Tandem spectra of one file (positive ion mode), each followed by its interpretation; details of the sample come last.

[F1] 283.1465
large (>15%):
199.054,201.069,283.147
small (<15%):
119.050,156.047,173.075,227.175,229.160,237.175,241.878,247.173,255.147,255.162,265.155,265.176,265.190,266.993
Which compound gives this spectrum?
Formula candidates: C14H23N2O2S+ (score 0.37, explains 57%). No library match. It comes off at 1086 s.

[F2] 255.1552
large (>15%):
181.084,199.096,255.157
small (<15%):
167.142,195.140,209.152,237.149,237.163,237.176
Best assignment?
Formula candidates: C12H24NaO4+ (score 0.08, explains 68%). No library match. It comes off at 1087 s.

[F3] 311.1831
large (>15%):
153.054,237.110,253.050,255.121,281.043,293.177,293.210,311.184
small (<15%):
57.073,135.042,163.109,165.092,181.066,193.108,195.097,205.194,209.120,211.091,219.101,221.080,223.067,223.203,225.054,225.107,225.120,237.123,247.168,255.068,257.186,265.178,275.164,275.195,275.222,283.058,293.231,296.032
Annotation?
Precursor loses 2 H2O to 275.164, CH2O2 to 265.178, C4H8 to 255.121. Best ion formula, uncertain: C17H27O5+. A better scan would help confirm this. It comes off at 1088 s.

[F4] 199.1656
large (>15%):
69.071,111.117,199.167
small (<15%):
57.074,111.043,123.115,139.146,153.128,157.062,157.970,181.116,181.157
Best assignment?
No confident formula. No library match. It comes off at 1091 s.

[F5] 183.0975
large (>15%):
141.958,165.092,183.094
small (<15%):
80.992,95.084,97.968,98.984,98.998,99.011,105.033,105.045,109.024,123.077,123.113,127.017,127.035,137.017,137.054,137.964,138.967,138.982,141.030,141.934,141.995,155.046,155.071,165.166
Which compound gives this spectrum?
Precursor loses C4H8 to 127.035. No confident formula. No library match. It comes off at 1093 s.

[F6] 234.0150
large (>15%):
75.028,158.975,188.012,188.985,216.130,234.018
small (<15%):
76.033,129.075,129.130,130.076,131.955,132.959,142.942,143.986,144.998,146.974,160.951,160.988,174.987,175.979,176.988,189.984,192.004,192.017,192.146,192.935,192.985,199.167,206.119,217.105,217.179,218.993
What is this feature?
Reads as inorganic or metal-containing ion. (p = 0.80). It comes off at 1097 s.

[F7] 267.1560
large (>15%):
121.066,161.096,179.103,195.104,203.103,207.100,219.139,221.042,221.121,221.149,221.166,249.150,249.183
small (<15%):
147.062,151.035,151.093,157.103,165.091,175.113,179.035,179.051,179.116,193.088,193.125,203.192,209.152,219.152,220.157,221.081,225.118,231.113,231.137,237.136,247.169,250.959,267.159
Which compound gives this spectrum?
Precursor loses CH2O2 to 221.149. Ion C15H23O4+, likely [M+H]+ of C15H22O4; structure open. A better scan would help confirm this. (p = 0.75). It comes off at 1097 s.

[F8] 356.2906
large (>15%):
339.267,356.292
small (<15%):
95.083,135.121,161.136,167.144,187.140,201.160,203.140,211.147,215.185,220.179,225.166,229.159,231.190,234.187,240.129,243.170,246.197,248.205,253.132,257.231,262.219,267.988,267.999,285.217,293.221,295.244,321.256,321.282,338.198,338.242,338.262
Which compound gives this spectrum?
Precursor loses NH3 to 339.267, H2O + NH3 to 321.256. Best ion formula, uncertain: C24H38NO+. A better scan would help confirm this. (p = 0.86). It comes off at 1098 s.

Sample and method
Species: Aspergillus sydowii
Acquired on: TripleTOF 5600
Preparation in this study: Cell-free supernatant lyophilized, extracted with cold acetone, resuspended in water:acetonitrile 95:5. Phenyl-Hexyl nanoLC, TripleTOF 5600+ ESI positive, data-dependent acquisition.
Strain: EXF-12860
Time: 4 days
Material: culture supernatant
Method: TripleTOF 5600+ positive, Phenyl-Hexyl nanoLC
Treatment: 1 M NaCl (optimal)
Study: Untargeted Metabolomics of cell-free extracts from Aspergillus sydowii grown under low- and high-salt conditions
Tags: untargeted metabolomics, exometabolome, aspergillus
